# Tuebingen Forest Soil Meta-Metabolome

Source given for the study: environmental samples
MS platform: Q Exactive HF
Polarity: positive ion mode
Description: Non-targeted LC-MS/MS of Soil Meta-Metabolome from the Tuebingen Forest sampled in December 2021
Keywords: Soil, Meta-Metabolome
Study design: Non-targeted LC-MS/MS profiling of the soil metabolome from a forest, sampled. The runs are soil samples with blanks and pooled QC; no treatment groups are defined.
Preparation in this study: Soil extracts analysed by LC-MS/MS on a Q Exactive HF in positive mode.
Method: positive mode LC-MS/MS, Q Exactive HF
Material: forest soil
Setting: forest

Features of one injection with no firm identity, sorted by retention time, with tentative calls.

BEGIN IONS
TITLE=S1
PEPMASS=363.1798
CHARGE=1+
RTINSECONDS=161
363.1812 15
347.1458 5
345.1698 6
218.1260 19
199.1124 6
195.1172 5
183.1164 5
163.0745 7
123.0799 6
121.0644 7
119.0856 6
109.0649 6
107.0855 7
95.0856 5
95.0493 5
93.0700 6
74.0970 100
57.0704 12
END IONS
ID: Best ion formula, uncertain: C20H27O6+. Much of the strong signal is not assigned to this ion.

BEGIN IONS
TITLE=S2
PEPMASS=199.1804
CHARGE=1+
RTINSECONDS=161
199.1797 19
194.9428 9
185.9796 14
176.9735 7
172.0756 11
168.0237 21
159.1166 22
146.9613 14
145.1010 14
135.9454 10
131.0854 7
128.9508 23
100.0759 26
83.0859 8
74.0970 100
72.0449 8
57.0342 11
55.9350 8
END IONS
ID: C11H23N2O+; most likely C11H22N2O as [M+H]+. No structure assigned. Estimated probability 0.89.
Assigned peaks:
  57.0342: C3H5O+
  72.0449: C3H6NO+
  74.0970: C4H12N+
  83.0859: C6H11+
  100.0759: C5H10NO+ loss of C6H13N
  199.1797: precursor
Structure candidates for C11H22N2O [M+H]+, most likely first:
  3-cyclohexyl-1,1-diethylurea, CCN(CC)C(=O)NC1CCCCC1: 45%
  not listed: 55%

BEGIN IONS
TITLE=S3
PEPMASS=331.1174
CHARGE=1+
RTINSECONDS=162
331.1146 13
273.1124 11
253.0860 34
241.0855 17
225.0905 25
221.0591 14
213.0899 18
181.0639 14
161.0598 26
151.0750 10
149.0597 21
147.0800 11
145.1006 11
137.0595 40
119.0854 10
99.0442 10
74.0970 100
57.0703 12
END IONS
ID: C18H19O6+; most likely C18H18O6 as [M+H]+. No structure assigned. Estimated probability 0.75.
Assigned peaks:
  57.0703: C4H9+
  99.0442: C5H7O2+
  119.0854: C9H11+
  137.0595: C8H9O2+
  147.0800: C10H11O+
  149.0597: C9H9O2+
  151.0750: C9H11O2+
  161.0598: C10H9O2+
  221.0591: C15H9O2+
  225.0905: C15H13O2+
  241.0855: C15H13O3+ loss of C3H6O3
  253.0860: C16H13O3+ loss of C2H6O3
  273.1124: C16H17O4+ loss of C2H2O2
  331.1146: precursor
